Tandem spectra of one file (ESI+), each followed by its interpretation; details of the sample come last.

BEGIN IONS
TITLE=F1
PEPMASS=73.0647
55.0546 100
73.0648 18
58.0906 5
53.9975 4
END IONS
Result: Precursor loses H2O to 55.0546. Ion C4H9O+, likely [M+H]+ of C4H8O; structure open. Class: Organooxygen compounds. Estimated probability 0.95. Elutes at 13.3 min.
Chance of each structure for C4H8O [M+H]+: 2-methylpropanal, CC(C)C=O (0.13); 3-Buten-1-ol, C=CCCO (0.13); Cyclobutanol, OC1CCC1 (0.10); Butanone, CCC(C)=O (0.08); Cyclopropylmethanol, OCC1CC1 (0.03); not listed (0.53)

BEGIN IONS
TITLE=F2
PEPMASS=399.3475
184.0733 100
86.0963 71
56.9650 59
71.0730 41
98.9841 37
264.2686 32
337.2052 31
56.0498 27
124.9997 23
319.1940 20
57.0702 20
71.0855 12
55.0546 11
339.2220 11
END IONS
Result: Small ions: 86.0963 C5H12N+, 71.0855 C5H11+, 57.0702 C4H9+, 56.0498 C3H6N+, 55.0546 C4H7+. No formula scored well. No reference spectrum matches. Elutes at 13.3 min.

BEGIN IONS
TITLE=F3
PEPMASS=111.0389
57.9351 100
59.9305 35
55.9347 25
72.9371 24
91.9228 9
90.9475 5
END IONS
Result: Reads as inorganic or metal-containing ion. Estimated probability 0.80. Elutes at 13.3 min.

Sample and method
Source: Homo sapiens
MS platform: Q Exactive
Sample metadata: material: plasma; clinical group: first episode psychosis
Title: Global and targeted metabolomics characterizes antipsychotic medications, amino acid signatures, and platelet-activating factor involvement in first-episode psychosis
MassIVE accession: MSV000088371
